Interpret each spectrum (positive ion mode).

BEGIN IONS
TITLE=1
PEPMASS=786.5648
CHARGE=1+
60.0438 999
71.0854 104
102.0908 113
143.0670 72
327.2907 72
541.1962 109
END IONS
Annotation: Best ion formula, uncertain: C43H81NO9P+. A better scan would help confirm this. Retention 8.4 min.

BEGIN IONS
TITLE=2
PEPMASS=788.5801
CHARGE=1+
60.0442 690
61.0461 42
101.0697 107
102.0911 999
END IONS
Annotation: By mass alone: 101.0697 C4H9N2O+, 60.0442 C2H6NO+. No formula scored well. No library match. Retention 8.4 min.

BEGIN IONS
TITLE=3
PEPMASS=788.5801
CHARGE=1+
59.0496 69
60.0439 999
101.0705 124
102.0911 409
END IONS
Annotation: By mass alone: 101.0705 C4H9N2O+, 60.0439 C2H6NO+, 59.0496 C3H7O+. No formula scored well. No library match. Retention 8.4 min.

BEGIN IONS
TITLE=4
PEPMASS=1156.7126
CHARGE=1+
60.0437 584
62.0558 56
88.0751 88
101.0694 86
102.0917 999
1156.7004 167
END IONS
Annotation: By mass alone: 102.0917 C5H12NO+, 101.0694 C4H9N2O+, 88.0751 C4H10NO+, 60.0437 C2H6NO+. No formula scored well. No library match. Retention 8.4 min.

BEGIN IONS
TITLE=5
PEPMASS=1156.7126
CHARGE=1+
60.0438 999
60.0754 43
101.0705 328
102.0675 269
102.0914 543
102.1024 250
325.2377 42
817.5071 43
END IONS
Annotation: By mass alone: 102.1024 C4H12N3+, 101.0705 C4H9N2O+, 60.0438 C2H6NO+. No formula scored well. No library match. Retention 8.4 min.

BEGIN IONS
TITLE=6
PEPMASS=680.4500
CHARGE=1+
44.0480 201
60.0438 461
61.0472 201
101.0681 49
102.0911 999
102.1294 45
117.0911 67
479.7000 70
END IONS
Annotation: A weak lead: PS 28:0, C34H66NO10P, [M+H]+. A better scan would help confirm this. Retention 8.4 min.

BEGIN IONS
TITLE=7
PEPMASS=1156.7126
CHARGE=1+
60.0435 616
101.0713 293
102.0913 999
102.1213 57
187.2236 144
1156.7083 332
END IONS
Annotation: By mass alone: 101.0713 C4H9N2O+, 60.0435 C2H6NO+. No formula scored well. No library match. Retention 8.4 min.

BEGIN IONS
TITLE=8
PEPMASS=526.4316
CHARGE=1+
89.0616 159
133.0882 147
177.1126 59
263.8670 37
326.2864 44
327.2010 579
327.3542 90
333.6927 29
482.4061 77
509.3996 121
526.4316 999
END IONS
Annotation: Composition C27H60NO8+; not identified further. Likely class: Organooxygen compounds. A better scan would help confirm this. Retention 8.4 min.

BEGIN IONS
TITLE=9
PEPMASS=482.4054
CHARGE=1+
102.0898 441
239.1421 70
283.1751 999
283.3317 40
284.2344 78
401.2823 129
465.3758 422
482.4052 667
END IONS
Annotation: Precursor loses NH3 to 465.3758. Best ion formula, uncertain: C25H56NO7+. A better scan would help confirm this. Retention 8.4 min.

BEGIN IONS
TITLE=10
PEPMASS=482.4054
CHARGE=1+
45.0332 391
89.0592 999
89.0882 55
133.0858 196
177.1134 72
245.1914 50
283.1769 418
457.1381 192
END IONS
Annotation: Ion C25H56NO7+, likely [M+NH4]+ of C25H52O7; structure open. Likely class: Organooxygen compounds. Retention 8.4 min.
Ranked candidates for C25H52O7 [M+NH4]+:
  CCCCCCCCCCCCCOCCOCCOCCOCCOCCOCCO, p=12%
  CCCCCCCCCCCC(C)OCCOCCOCCOCCOCCOCCO (in silico), p=7%
  not listed, p=81%

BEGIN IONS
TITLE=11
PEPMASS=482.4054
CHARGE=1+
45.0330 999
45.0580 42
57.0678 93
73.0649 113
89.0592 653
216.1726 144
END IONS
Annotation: Ion C25H56NO7+, likely [M+NH4]+ of C25H52O7; structure open. A better scan would help confirm this. Retention 8.4 min.
Ranked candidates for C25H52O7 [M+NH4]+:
  CCCCCCCCCCCCCOCCOCCOCCOCCOCCOCCO, p=9%
  CCCCCCCCCCCC(C)OCCOCCOCCOCCOCCOCCO (in silico), p=5%
  not listed, p=86%

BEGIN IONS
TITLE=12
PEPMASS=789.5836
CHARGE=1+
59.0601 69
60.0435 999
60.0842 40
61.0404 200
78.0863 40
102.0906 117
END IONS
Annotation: By mass alone: 60.0435 C2H6NO+, 59.0601 C2H7N2+. No formula scored well. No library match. Retention 8.5 min.

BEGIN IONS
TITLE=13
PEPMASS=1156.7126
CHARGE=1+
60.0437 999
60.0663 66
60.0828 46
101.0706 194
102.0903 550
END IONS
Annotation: By mass alone: 101.0706 C4H9N2O+, 60.0437 C2H6NO+. No formula scored well. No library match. Retention 8.5 min.

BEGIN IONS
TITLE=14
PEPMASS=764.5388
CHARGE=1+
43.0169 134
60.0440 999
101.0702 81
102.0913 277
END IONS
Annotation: By mass alone: 101.0702 C4H9N2O+, 60.0440 C2H6NO+, 43.0169 C2H3O+. No formula scored well. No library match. Retention 8.5 min.

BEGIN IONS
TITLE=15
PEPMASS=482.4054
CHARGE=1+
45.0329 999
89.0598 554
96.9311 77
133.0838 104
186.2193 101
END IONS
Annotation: Best ion formula, uncertain: C25H56NO7+. Retention 8.5 min.
Ranked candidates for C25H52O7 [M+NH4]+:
  CCCCCCCCCCCCCOCCOCCOCCOCCOCCOCCO, p=48%
  not listed, p=52%

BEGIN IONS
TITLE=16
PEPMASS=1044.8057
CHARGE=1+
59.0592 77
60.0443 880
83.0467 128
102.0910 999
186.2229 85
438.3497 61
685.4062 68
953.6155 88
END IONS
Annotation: By mass alone: 60.0443 C2H6NO+, 59.0592 C2H7N2+. No formula scored well. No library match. Retention 8.5 min.

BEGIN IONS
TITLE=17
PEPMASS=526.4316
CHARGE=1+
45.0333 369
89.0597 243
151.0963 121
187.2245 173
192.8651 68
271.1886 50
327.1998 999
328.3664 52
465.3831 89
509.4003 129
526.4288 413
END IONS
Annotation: Ion C27H60NO8+, likely [M+NH4]+ of C27H56O8; structure open. A better scan would help confirm this. Retention 8.5 min.

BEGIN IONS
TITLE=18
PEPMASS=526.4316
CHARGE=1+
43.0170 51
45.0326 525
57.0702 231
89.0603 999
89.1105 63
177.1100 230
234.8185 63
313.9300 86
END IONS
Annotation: Best ion formula, uncertain: C27H60NO8+. Retention 8.5 min.
Ranked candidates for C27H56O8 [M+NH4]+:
  CCCCCCCCCCCCCOCCOCCOCCOCCOCCOCCOCCO, p=20%
  not listed, p=80%

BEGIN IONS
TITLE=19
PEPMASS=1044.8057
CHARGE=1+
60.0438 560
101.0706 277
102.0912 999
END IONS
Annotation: By mass alone: 101.0706 C4H9N2O+, 60.0438 C2H6NO+. No formula scored well. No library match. Retention 8.5 min.

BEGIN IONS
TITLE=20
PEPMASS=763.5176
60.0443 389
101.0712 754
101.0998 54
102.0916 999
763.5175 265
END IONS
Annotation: By mass alone: 102.0916 C5H12NO+, 101.0712 C4H9N2O+, 60.0443 C2H6NO+. No formula scored well. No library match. Retention 8.5 min.

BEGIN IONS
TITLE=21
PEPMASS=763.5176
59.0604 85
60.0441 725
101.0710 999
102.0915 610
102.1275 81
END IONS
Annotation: By mass alone: 102.1275 C6H16N+, 102.0915 C5H12NO+, 101.0710 C4H9N2O+, 60.0441 C2H6NO+, 59.0604 C2H7N2+. No formula scored well. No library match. Retention 8.5 min.

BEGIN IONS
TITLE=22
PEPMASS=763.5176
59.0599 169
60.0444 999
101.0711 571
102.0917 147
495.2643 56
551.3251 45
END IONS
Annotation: By mass alone: 102.0917 C5H12NO+, 101.0711 C4H9N2O+, 60.0444 C2H6NO+, 59.0599 C2H7N2+. No formula scored well. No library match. Retention 8.5 min.

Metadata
Sample origin: Thapsia garganica
Preparation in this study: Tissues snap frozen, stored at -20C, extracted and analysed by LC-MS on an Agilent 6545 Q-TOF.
Study: Thapsia Chemical Defense
